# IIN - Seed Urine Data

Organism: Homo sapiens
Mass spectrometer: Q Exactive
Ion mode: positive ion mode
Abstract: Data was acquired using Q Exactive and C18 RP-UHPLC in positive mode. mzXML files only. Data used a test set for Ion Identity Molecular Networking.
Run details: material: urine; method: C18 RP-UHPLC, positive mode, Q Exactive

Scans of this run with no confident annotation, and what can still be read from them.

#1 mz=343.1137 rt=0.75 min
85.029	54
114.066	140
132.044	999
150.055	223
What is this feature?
Assigned ions: 150.055 C8H8NO2+, 132.044 C8H6NO+, 85.029 C4H5O2+. C14H19N2O8+; most likely C14H15NO8 as [M+NH4]+. No structure assigned. Class: Organooxygen compounds. Estimated probability 0.84.
Chance of each structure for C14H15NO8 [M+NH4]+: 15% O=C1Nc2ccccc2C1OC1OC(C(=O)O)C(O)C(O)C1O (in silico) | 85% something else

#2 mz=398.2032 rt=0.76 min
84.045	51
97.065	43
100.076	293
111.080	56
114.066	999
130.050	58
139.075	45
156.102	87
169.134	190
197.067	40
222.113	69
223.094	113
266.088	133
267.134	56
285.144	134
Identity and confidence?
Low-mass fragments fit 169.134 C9H17N2O+, 114.066 C4H8N3O+, 100.076 C5H10NO+. Candidate ion formulas, none certain: C17H28N5O6+, score 0.15.

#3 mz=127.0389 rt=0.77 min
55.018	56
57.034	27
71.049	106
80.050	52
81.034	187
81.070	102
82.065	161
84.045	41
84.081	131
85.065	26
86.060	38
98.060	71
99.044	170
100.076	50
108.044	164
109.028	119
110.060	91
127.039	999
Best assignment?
Mass differences fit H2O to 109.028, CO to 99.044, CH2O2 to 81.034. Low-mass fragments fit 109.028 C6H5O2+, 99.044 C5H7O2+, 81.034 C5H5O+.

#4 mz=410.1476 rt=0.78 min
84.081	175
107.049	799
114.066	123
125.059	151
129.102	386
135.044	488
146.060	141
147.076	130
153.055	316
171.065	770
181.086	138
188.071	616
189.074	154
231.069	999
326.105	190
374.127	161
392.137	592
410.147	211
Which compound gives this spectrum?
Mass differences fit H2O to 392.137, 2 H2O to 374.127. Low-mass fragments fit 153.055 C8H9O3+, 129.102 C6H13N2O+, 107.049 C7H7O+. Candidate ion formulas, none certain: C19H25ClN3O5+, score 0.59. Top candidate: [M+H]+ of C19H24ClN3O5.

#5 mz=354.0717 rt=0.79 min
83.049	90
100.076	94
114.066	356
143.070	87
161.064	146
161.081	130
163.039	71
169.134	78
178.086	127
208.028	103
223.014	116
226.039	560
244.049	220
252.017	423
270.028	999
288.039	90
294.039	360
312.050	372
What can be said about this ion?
Reads as metal adduct ion. Estimated probability 0.52.

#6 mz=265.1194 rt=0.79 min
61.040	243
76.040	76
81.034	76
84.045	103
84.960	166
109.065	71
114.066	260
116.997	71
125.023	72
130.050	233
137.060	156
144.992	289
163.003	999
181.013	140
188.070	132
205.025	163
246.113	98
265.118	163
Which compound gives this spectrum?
Low-mass fragments fit 130.050 C5H8NO3+, 114.066 C4H8N3O+, 84.045 C4H6NO+.

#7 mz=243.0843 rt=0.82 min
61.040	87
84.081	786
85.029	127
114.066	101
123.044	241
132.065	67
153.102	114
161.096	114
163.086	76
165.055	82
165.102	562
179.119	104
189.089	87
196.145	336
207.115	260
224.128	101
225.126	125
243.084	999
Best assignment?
Low-mass fragments fit 132.065 C5H10NO3+, 85.029 C4H5O2+, 84.081 C5H10N+. Often a marker: 84.081 (lysine or pipecolate immonium); isomers are possible.

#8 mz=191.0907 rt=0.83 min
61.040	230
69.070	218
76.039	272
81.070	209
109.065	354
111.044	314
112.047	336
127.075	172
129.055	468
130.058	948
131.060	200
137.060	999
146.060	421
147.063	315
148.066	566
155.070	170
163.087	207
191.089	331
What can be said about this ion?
Mass differences fit 2 H2O to 155.070, 3 H2O to 137.060, CH2O2 + H2O to 127.075. Peaks explained: 137.060 C8H9O2+, 129.055 C6H9O3+, 109.065 C7H9O+. C8H15O5+; most likely C8H14O5 as [M+H]+. No structure assigned.

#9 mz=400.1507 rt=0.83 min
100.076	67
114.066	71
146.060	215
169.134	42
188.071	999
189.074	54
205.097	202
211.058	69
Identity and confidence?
Low-mass fragments fit 114.066 C4H8N3O+, 100.076 C5H10NO+. Candidate ion formulas, none certain: C20H22N3O6+, score 0.42.

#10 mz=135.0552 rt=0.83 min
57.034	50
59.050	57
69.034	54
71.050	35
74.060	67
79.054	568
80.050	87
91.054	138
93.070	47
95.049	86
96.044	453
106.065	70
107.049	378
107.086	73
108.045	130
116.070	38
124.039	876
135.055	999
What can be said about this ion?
Mass differences fit HCN to 108.045. Best ion formula, uncertain: C7H7N2O+.

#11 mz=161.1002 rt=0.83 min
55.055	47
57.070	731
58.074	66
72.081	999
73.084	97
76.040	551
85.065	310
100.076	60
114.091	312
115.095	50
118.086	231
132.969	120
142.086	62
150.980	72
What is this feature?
C7H14NO3+; most likely C7H13NO3 as [M+H]+. No structure assigned. Class: Carboxylic acids and derivatives. What was isolated is the M+1 isotope of that ion. Estimated probability 0.93.

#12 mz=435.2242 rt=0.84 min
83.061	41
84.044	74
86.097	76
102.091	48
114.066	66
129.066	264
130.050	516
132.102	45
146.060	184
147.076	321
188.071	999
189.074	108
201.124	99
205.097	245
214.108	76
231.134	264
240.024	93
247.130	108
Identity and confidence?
Best ion formula, uncertain: C21H31N4O6+. Estimated probability 0.51.

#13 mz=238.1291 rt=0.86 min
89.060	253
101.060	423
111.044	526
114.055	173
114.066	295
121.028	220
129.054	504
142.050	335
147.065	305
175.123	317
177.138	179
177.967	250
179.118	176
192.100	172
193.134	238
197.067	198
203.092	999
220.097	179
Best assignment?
Mass differences fit H2O + NH3 to 203.092, C3H9NO2 to 147.065. Low-mass fragments fit 114.066 C4H8N3O+, 101.060 C5H9O2+, 89.060 C4H9O2+. Often a marker: 89.060 (polyethylene glycol unit); isomers are possible. Candidate ion formulas, none certain: C9H20NO6+, score 0.10.

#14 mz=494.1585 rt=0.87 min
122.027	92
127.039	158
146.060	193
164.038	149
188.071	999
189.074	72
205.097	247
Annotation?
Low-mass fragments fit 127.039 C6H7O3+. Candidate ion formulas, none certain: C22H28N3O8S+, score 0.35.

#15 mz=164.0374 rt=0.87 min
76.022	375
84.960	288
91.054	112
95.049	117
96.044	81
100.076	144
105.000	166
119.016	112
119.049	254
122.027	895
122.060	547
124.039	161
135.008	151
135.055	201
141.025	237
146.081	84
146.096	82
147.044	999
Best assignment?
Mass differences fit C2H2O to 122.027, CH3NO to 119.016. Peaks explained: 122.027 C3H8NO2S+, 76.022 C2H6NS+. C5H10NO3S+; most likely C5H9NO3S as [M+H]+. No structure assigned.

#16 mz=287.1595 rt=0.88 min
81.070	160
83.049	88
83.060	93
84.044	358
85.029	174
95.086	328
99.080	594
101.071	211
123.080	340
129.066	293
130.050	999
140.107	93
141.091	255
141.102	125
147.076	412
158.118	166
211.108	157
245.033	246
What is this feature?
Mass differences fit C5H7NO3 to 158.118, C6H10O4 to 141.102. C13H23N2O5+; most likely C13H22N2O5 as [M+H]+. No structure assigned. Class: Carboxylic acids and derivatives. Estimated probability 0.80.

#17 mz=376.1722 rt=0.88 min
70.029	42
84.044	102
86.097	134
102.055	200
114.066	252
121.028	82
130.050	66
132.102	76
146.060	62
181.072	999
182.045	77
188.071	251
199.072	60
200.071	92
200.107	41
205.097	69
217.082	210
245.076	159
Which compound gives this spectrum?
C15H26N3O8+; most likely C15H25N3O8 as [M+H]+. No structure assigned. A better scan would help confirm this. Estimated probability 0.83.

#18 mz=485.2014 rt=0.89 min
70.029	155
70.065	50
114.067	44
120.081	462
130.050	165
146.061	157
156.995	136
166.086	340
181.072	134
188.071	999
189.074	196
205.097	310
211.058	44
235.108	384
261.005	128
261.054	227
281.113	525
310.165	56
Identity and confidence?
C24H29N4O7+; most likely C24H28N4O7 as [M+H]+. No structure assigned. Estimated probability 0.77.
Chance of each structure: 6% NC(Cc1ccccc1)C(=O)NCC(=O)NC(CC(=O)O)C(=O)NC(Cc1ccccc1)C(=O)O as [M+H]+ (in silico) | 5% O=C(O)CC(NC(Cc1c[nH]c2ccccc12)C(=O)O)C(=O)NC(Cc1ccccc1)C(=O)O as [M+NH4]+ (in silico) | 89% something else

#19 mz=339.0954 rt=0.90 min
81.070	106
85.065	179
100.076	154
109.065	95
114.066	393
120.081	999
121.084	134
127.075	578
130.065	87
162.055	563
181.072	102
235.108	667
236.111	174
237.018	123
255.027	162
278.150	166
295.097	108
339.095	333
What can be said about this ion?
C13H20KN2O6+; most likely C13H20N2O6 as [M+K]+. No structure assigned. Class: Carboxylic acids and derivatives. This ion alone may not settle the call. Estimated probability 0.80.

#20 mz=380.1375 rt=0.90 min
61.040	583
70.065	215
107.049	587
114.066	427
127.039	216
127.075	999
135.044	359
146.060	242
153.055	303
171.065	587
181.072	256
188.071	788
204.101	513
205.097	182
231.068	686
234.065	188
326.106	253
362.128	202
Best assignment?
Mass differences fit H2O to 362.128, 3 H2O to 326.106. Low-mass fragments fit 127.075 C7H11O2+, 114.066 C4H8N3O+, 107.049 C7H7O+.

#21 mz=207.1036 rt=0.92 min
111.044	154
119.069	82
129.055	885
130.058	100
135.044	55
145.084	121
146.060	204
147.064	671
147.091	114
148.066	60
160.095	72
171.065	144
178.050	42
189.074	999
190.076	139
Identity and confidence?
Best ion formula, uncertain: C11H13N2O2+. What was isolated is the M+2 isotope of that ion.

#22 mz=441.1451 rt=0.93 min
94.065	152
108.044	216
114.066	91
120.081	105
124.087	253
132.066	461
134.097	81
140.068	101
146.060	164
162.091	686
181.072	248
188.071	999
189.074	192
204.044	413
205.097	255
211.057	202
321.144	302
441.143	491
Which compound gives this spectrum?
[M+H]+ of C18H24N4O7S; best candidate, uncertain: Cc1cc(C)nc(NS(=O)(=O)c2ccc(NC3OC(CO)C(O)C(O)C3O)cc2)n1. Class: Benzene and substituted derivatives. Estimated probability 0.65.
Chance of each structure for C18H24N4O7S [M+H]+: 65% Cc1cc(C)nc(NS(=O)(=O)c2ccc(NC3OC(CO)C(O)C(O)C3O)cc2)n1 | 35% something else

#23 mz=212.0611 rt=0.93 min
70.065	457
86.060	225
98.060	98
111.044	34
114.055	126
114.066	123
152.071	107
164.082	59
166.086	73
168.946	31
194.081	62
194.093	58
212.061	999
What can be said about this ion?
Low-mass fragments fit 152.071 C8H10NO2+.

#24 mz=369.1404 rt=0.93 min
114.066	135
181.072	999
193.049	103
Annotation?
Low-mass fragments fit 114.066 C4H8N3O+. Candidate ion formulas, none certain: C15H21N4O7+, score 0.56. Top candidate: [M+H]+ of C15H20N4O7.

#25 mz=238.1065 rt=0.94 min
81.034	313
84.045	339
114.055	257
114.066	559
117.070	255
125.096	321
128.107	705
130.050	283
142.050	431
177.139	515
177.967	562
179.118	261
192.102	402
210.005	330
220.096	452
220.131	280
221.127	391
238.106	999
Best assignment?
Mass differences fit H2O to 220.096, CH2O2 to 192.102. Low-mass fragments fit 142.050 C6H8NO3+, 128.107 C7H14NO+, 114.066 C4H8N3O+.
